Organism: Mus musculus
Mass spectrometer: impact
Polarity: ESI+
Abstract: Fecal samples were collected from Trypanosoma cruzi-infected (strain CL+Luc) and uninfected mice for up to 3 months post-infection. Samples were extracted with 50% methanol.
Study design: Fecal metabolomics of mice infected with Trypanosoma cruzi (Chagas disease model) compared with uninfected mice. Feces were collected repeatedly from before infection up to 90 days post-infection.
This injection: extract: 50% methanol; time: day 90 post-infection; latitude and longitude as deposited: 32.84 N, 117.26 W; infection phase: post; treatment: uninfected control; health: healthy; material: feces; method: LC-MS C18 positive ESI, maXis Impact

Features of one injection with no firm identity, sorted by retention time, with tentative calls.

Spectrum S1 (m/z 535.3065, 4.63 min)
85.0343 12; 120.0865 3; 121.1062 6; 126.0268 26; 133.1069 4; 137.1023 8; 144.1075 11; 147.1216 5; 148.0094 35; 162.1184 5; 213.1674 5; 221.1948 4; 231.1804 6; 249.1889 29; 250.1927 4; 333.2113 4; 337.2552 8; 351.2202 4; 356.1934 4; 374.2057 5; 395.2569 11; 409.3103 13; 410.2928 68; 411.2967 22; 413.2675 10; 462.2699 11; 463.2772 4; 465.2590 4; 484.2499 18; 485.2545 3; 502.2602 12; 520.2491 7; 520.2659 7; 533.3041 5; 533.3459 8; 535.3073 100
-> Tentative composition C25H47N2O8S+.
Peaks: 463.2772 C23H43O7S+ (loss of C2H4N2O); 356.1934 C18H30NO4S+; 333.2113 C17H33O4S+; 249.1889 C13H29O2S+; 231.1804 C13H27OS+; 213.1674 C13H25S+; 147.1216 C8H19S+
Structure candidates for C25H46N2O8S [M+H]+, most likely first: C[N+](C)(C)CC(CC(=O)[O-])OC(=O)CCCCCCCC=CCCCCCC(=O)NCCS(=O)(=O)O (in silico) 0.22; none of these 0.78

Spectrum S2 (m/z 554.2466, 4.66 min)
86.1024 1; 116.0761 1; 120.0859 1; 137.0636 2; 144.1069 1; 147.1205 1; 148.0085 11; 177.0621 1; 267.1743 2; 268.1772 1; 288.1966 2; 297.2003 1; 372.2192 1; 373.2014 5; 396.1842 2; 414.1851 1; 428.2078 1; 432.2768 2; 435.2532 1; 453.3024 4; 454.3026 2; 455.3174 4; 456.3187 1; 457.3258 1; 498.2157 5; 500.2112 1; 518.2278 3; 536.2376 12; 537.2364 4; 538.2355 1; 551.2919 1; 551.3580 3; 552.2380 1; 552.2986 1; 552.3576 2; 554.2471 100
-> Losses from the precursor: H2O to 536.2376, 2 H2O to 518.2278.

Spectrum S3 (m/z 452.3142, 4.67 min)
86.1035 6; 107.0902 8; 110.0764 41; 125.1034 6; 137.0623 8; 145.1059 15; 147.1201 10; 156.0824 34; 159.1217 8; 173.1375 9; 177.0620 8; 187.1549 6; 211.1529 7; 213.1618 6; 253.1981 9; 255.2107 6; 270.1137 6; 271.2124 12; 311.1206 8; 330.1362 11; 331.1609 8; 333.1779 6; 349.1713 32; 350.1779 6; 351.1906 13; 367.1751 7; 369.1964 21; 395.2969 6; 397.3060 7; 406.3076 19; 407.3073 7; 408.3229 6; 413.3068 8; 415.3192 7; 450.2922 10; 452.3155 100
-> Ion C24H42N3O5+, likely [M+H]+ of C24H41N3O5; structure open.
